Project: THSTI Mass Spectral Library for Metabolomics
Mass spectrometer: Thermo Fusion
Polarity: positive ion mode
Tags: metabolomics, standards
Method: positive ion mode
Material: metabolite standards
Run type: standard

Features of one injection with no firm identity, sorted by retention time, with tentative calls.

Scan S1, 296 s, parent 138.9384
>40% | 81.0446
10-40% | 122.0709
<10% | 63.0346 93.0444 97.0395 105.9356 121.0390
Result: No formula scored well. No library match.

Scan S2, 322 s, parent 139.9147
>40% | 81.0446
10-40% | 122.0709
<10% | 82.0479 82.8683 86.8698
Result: No formula scored well. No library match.

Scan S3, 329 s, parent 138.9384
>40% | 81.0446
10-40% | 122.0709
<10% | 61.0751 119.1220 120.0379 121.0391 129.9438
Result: No formula scored well. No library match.

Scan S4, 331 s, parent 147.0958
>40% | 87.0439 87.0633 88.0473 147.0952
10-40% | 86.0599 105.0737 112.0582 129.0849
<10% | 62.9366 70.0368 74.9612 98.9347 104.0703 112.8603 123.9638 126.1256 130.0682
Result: The ion is C5H12N3O2+. What was isolated is the M+1 isotope of that ion.

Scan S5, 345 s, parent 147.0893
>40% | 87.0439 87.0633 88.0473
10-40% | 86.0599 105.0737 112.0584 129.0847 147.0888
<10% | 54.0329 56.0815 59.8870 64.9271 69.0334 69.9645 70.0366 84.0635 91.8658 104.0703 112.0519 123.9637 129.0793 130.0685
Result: Small ions: 104.0703 C4H10NO2+, 87.0439 C4H7O2+, 86.0599 C4H8NO+. No formula scored well. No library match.

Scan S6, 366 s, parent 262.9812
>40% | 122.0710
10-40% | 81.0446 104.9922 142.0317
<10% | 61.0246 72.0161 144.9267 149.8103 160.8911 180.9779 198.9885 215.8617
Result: No formula scored well. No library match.

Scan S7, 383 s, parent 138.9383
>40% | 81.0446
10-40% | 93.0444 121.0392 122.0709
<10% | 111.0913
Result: No formula scored well. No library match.

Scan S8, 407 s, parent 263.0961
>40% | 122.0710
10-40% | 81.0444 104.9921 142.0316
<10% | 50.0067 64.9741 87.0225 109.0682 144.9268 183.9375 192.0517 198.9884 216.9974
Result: Likely formula C12H15N4OS ([M]+, ion C12H15N4OS+). Class: Diazines. Confidence 0.81.
Possible structures for C12H15N4OS [M]+ (probability): thiamine(1+) aldehyde, Cc1ncc(C[n+]2csc(CC=O)c2C)c(N)n1, p=0.45 | not listed, p=0.55
Peak assignments: 142.0316: C6H8NOS+ | 122.0710: C6H8N3+ | 81.0444: C4H5N2+

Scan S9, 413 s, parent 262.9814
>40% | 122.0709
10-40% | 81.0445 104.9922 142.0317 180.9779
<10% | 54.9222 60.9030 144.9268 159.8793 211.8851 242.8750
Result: No formula scored well. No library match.

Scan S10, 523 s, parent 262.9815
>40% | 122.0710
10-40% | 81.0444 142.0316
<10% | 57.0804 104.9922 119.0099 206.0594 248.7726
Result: No formula scored well. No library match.

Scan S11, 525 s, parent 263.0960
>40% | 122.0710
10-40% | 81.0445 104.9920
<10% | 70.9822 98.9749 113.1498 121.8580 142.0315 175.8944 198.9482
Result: Likely formula C12H15N4OS ([M]+, ion C12H15N4OS+). Class: Diazines. Confidence 0.80.
Possible structures for C12H15N4OS [M]+ (probability): thiamine(1+) aldehyde, Cc1ncc(C[n+]2csc(CC=O)c2C)c(N)n1, p=0.27 | not listed, p=0.73
Peak assignments: 142.0315: C6H8NOS+ | 122.0710: C6H8N3+ | 81.0445: C4H5N2+
